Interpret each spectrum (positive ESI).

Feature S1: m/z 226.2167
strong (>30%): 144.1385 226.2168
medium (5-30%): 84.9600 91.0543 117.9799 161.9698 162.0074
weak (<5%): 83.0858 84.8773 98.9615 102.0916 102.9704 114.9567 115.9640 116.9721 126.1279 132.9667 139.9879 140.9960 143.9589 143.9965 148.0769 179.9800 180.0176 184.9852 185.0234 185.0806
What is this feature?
Likely formula C14H27NO ([M+H]+, ion C14H28NO+). Retention time: 592 s.
Assigned peaks: 226.2168: C14H28NO+ precursor | 144.1385: C8H18NO+ loss of C6H10 | 91.0543: C7H7+ loss of C7H21NO | 83.0858: C6H11+ loss of C8H17NO
Possible structures for C14H27NO [M+H]+ (probability): N-cyclohexyloctanamide, CCCCCCCC(=O)NC1CCCCC1 (9%) | N-cyclohexyl-N-methylheptanamide, CCCCCCC(=O)N(C)C1CCCCC1 (4%) | none of these (87%)

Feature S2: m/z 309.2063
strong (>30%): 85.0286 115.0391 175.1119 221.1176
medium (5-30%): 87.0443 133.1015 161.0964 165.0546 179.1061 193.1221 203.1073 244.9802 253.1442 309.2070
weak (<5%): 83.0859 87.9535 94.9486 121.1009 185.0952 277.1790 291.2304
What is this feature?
Likely formula C18H28O4 ([M+H]+, ion C18H29O4+). Retention time: 619 s.
Assigned peaks: 309.2070: C18H29O4+ precursor | 253.1442: C14H21O4+ loss of C4H8 | 221.1176: C13H17O3+ loss of C5H12O | 193.1221: C12H17O2+ loss of C6H12O2 | 179.1061: C11H15O2+ loss of C7H14O2 | 175.1119: C12H15O+ loss of C6H14O3 | 165.0546: C9H9O3+ loss of C9H20O | 161.0964: C11H13O+ loss of C7H16O3 | 133.1015: C10H13+ loss of C8H16O4 | 121.1009: C9H13+ loss of C9H16O4 | 115.0391: C5H7O3+ loss of C13H22O | 87.0443: C4H7O2+ | 85.0286: C4H5O2+ | 83.0859: C6H11+

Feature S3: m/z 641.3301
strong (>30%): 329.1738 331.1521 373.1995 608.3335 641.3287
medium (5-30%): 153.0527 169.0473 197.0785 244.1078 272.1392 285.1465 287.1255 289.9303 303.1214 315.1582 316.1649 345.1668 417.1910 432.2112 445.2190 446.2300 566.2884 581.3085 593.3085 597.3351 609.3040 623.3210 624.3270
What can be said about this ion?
Tentative composition C34H50NaO10+. Retention time: 625 s.
Assigned peaks: 641.3287: C34H50NaO10+ precursor | 624.3270: C34H49NaO9+• | 623.3210: C34H48NaO9+ loss of H2O | 609.3040: C33H46NaO9+ loss of CH4O | 593.3085: C33H46NaO8+ loss of CH4O2 | 581.3085: C32H46NaO8+ loss of C2H4O2 | 445.2190: C23H34NaO7+ loss of C11H16O3 | 432.2112: C22H33NaO7+• | 417.1910: C23H29O7+ | 373.1995: C20H30NaO5+ | 345.1668: C18H26NaO5+ | 331.1521: C17H24NaO5+ | 329.1738: C18H26NaO4+ | 315.1582: C17H24NaO4+ | 303.1214: C15H20NaO5+ | 287.1255: C15H20NaO4+ | 285.1465: C16H22NaO3+ | 272.1392: C15H21NaO3+• | 197.0785: C8H14NaO4+ | 169.0473: C6H10NaO4+ | 153.0527: C6H10NaO3+

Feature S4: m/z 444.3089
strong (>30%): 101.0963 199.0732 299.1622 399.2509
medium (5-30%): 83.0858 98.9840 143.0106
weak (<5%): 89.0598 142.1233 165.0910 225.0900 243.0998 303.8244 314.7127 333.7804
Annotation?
Likely formula C20H43O7P ([M+NH4]+, ion C20H47NO7P+). Retention time: 628 s.
Assigned peaks: 399.2509: C18H40O7P+ loss of C2H7N | 299.1622: C12H28O6P+ loss of C8H19NO | 243.0998: C8H20O6P+ | 199.0732: C6H16O5P+ | 143.0106: C2H8O5P+ | 101.0963: C6H13O+ | 98.9840: H4O4P+ | 83.0858: C6H11+
Possible structures for C20H43O7P [M+NH4]+ (probability): CCCCCCOCCOP(=O)(OCCOCCCC)OCCOCCCC (in silico) (10%) | none of these (90%)

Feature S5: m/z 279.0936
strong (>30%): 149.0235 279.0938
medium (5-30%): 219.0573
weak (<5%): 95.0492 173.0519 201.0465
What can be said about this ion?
Tentative composition C8H15N4O7+. Retention time: 637 s.

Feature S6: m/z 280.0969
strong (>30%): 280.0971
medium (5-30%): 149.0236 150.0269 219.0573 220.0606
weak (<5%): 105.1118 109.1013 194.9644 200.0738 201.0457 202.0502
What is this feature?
Ion formula C18H16OP+; adduct and structure open. What was isolated is the M+1 isotope of that ion. Retention time: 637 s.

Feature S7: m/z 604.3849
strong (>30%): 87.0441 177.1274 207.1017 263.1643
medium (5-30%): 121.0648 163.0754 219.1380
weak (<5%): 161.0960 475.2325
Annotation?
Likely Cc1cc(CCC(=O)OCCOCCOCCOC(=O)CCc2cc(C)c(O)c(C(C)(C)C)c2)cc(C(C)(C)C)c1O (C34H50O8, [M+NH4]+). Class: Benzene and substituted derivatives. Retention time: 640 s.
Assigned peaks: 263.1643: C16H23O3+ (piece *CCOC(=O)CCc1cc(C)c(O)c(C(C)(C)C)c1) | 219.1380: C14H19O2+ (piece *C(=O)CCc1cc(C)c(O)c(C(C)(C)C)c1) | 207.1017: C12H15O3+ | 177.1274: C12H17O+ (piece *Cc1cc(C)c(O)c(C(C)(C)C)c1) | 163.0754: C10H11O2+ | 121.0648: C8H9O+ | 87.0441: C4H7O2+
Possible structures for C34H50O8 [M+NH4]+ (probability): Cc1cc(CCC(=O)OCCOCCOCCOC(=O)CCc2cc(C)c(O)c(C(C)(C)C)c2)cc(C(C)(C)C)c1O (85%) | none of these (15%)

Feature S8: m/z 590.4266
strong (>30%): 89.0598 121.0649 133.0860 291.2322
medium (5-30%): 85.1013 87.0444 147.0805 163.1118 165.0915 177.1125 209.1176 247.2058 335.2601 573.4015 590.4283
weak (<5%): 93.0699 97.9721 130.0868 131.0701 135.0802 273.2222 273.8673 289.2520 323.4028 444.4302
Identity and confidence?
[M+NH4]+ of C31H56O9; a weak lead is CCCCCCCCCc1ccc(OCCOCCOCCOCCOCCOCCOCCOCCO)cc1 or something close to it. Class: Phenol ethers. Retention time: 641 s.
Assigned peaks: 590.4283: C31H60NO9+ precursor | 573.4015: C31H57O9+ loss of NH3 | 291.2322: C19H31O2+ | 247.2058: C17H27O+ | 209.1176: C12H17O3+ | 165.0915: C10H13O2+ | 163.1118: C11H15O+ | 147.0805: C10H11O+ | 131.0701: C6H11O3+ | 121.0649: C8H9O+ | 93.0699: C7H9+ | 87.0444: C4H7O2+ | 85.1013: C6H13+
Possible structures for C31H56O9 [M+NH4]+ (probability): CCCCCCCCCc1ccc(OCCOCCOCCOCCOCCOCCOCCOCCO)cc1 (30%) | CCCCCCC(C)(C)c1ccc(OCCOCCOCCOCCOCCOCCOCCOCCO)cc1 (20%) | none of these (50%)

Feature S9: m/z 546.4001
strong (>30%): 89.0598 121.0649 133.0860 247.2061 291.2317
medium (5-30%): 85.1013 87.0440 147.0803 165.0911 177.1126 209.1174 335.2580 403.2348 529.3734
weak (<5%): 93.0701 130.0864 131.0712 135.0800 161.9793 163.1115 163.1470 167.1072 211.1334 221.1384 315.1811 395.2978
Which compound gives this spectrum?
[M+NH4]+ of C29H52O8; a weak lead is CCCCCCCCCc1ccc(OCCOCCOCCOCCOCCOCCOCCO)cc1 or something close to it. Class: Benzene and substituted derivatives. Retention time: 642 s.
Assigned peaks: 529.3734: C29H53O8+ loss of NH3 | 291.2317: C19H31O2+ | 247.2061: C17H27O+ | 211.1334: C12H19O3+ | 209.1174: C12H17O3+ | 165.0911: C10H13O2+ | 147.0803: C10H11O+ | 121.0649: C8H9O+ | 93.0701: C7H9+ | 87.0440: C4H7O2+ | 85.1013: C6H13+
Possible structures for C29H52O8 [M+NH4]+ (probability): CCCCCCCCCc1ccc(OCCOCCOCCOCCOCCOCCOCCO)cc1 (22%) | CCCCCCC(C)(C)c1ccc(OCCOCCOCCOCCOCCOCCOCCO)cc1 (18%) | none of these (60%)

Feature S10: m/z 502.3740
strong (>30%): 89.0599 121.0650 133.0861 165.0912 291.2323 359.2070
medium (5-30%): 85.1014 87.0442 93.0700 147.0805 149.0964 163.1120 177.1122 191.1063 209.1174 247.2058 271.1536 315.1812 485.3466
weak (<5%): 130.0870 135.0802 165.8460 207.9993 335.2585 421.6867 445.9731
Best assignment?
[M+NH4]+ of C27H48O7; a weak lead is CCCCCCCCCc1ccc(OCCOCCOCCOCCOCCOCCO)cc1 or something close to it. Class: Benzene and substituted derivatives. Retention time: 643 s.
Assigned peaks: 485.3466: C27H49O7+ loss of NH3 | 359.2070: C18H31O7+ loss of C9H21N | 315.1812: C16H27O6+ loss of C11H25NO | 271.1536: C14H23O5+ | 247.2058: C17H27O+ | 209.1174: C12H17O3+ | 191.1063: C12H15O2+ | 165.0912: C10H13O2+ | 163.1120: C11H15O+ | 149.0964: C10H13O+ | 147.0805: C10H11O+ | 121.0650: C8H9O+ | 93.0700: C7H9+ | 87.0442: C4H7O2+ | 85.1014: C6H13+
Possible structures for C27H48O7 [M+NH4]+ (probability): CCCCCCC(C)(C)c1ccc(OCCOCCOCCOCCOCCOCCO)cc1 (21%) | CCCCCCCCCc1ccc(OCCOCCOCCOCCOCCOCCO)cc1 (14%) | none of these (65%)

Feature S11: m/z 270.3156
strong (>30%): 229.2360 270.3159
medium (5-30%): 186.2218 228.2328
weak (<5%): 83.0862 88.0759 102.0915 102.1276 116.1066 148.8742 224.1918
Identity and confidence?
Ion formula C18H40N+; adduct and structure open. Retention time: 643 s.

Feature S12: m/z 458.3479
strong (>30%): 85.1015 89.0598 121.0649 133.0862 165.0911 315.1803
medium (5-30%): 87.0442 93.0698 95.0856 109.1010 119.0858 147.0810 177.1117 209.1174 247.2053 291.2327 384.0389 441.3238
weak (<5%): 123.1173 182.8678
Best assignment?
[M+NH4]+ of C25H44O6; a weak lead is CCCCCCCCCc1ccc(OCCOCCOCCOCCOCCO)cc1 or something close to it. Class: Benzene and substituted derivatives. Retention time: 644 s.
Assigned peaks: 315.1803: C16H27O6+ loss of C9H21N | 247.2053: C17H27O+ | 209.1174: C12H17O3+ | 165.0911: C10H13O2+ | 147.0810: C10H11O+ | 123.1173: C9H15+ | 121.0649: C8H9O+ | 119.0858: C9H11+ | 109.1010: C8H13+ | 95.0856: C7H11+ | 93.0698: C7H9+ | 87.0442: C4H7O2+ | 85.1015: C6H13+
Possible structures for C25H44O6 [M+NH4]+ (probability): CCCCCCC(C)(C)c1ccc(OCCOCCOCCOCCOCCO)cc1 (28%) | CCCCCCCCCc1ccc(OCCOCCOCCOCCOCCO)cc1 (14%) | none of these (58%)

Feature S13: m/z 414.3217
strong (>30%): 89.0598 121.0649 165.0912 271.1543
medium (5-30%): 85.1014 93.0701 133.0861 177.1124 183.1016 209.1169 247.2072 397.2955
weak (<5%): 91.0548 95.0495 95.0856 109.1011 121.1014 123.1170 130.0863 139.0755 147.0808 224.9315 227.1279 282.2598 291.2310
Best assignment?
Likely formula C23H40O5 ([M+NH4]+, ion C23H44NO5+). Retention time: 645 s.
Assigned peaks: 397.2955: C23H41O5+ loss of NH3 | 271.1543: C14H23O5+ loss of C9H21N | 209.1169: C12H17O3+ | 183.1016: C10H15O3+ | 165.0912: C10H13O2+ | 121.0649: C8H9O+ | 93.0701: C7H9+ | 85.1014: C6H13+
Possible structures for C23H40O5 [M+NH4]+ (probability): CCCCCCC(C)(C)c1ccc(OCCOCCOCCOCCO)cc1 (30%) | none of these (70%)

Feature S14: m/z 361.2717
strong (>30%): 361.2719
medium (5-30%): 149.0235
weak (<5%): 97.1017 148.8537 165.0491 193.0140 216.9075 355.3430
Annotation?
Ion formula C21H38NaO3+; adduct and structure open. This ion alone may not settle the call. Retention time: 647 s.

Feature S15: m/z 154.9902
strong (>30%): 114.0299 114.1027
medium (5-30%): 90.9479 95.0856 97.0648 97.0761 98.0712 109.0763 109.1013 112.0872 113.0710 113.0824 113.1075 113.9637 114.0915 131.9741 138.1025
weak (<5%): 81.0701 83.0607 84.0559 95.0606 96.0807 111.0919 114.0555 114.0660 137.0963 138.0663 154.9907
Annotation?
Not annotated. Retention time: 651 s.

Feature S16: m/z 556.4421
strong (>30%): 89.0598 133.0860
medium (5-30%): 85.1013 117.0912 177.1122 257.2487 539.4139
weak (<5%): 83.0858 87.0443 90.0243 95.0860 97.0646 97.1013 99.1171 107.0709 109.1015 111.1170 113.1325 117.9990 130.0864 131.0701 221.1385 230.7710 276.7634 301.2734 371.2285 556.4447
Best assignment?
[M+NH4]+ of C28H58O9; a weak lead is Octaethylene glycol monododecyl ether, CCCCCCCCCCCCOCCOCCOCCOCCOCCOCCOCCOCCO or something close to it. Class: Organooxygen compounds. Retention time: 652 s.
Assigned peaks: 556.4447: C28H62NO9+ precursor | 371.2285: C16H35O9+ loss of C12H27N | 257.2487: C16H33O2+ | 177.1122: C8H17O4+ | 133.0860: C6H13O3+ | 117.0912: C6H13O2+ | 89.0598: C4H9O2+ | 87.0443: C4H7O2+ | 85.1013: C6H13+
Possible structures for C28H58O9 [M+NH4]+ (probability): Octaethylene glycol monododecyl ether, CCCCCCCCCCCCOCCOCCOCCOCCOCCOCCOCCOCCO (58%) | none of these (42%)

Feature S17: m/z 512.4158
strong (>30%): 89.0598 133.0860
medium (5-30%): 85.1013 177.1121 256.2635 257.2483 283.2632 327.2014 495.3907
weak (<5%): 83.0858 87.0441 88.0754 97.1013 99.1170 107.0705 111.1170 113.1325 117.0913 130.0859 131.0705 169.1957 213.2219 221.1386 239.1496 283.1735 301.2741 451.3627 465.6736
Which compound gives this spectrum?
[M+NH4]+ of C26H54O8; probably Dodecylheptaglycol, CCCCCCCCCCCCOCCOCCOCCOCCOCCOCCOCCO or a near isomer. Class: Organooxygen compounds. Retention time: 653 s.
Assigned peaks: 495.3907: C26H55O8+ loss of NH3 | 327.2014: C14H31O8+ loss of C12H27N | 257.2483: C16H33O2+ | 256.2635: C16H34NO+ | 177.1121: C8H17O4+ | 133.0860: C6H13O3+ | 117.0913: C6H13O2+ | 89.0598: C4H9O2+ | 87.0441: C4H7O2+ | 85.1013: C6H13+
Possible structures for C26H54O8 [M+NH4]+ (probability): Dodecylheptaglycol, CCCCCCCCCCCCOCCOCCOCCOCCOCCOCCOCCO (70%) | none of these (30%)

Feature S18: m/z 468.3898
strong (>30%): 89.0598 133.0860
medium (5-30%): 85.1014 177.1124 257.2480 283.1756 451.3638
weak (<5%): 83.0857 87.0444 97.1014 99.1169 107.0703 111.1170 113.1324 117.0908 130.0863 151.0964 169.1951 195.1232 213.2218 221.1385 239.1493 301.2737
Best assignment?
Likely formula C24H50O7 ([M+NH4]+, ion C24H54NO7+). Class: Organooxygen compounds. Retention time: 654 s.
Assigned peaks: 451.3638: C24H51O7+ loss of NH3 | 283.1756: C12H27O7+ loss of C12H27N | 257.2480: C16H33O2+ | 97.1014: C7H13+ | 85.1014: C6H13+
Possible structures for C24H50O7 [M+NH4]+ (probability): Hexaethylene glycol monododecyl ether, CCCCCCCCCCCCOCCOCCOCCOCCOCCOCCO (38%) | CCCCCCCCCCC(C)OCCOCCOCCOCCOCCOCCO (in silico) (5%) | none of these (57%)

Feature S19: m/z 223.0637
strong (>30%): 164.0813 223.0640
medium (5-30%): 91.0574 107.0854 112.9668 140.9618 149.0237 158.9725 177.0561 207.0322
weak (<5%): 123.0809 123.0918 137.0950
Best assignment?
Not annotated. Retention time: 654 s.

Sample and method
Source given for the study: environmental samples
Mass spectrometer: Q Exactive
Preparation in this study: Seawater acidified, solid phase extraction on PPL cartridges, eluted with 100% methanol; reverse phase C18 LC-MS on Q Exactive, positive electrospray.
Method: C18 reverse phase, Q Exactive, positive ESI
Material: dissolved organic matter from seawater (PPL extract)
Extract: solid phase extraction (PPL), methanol
Dataset: Lab ETNP 2017 and 2018
MassIVE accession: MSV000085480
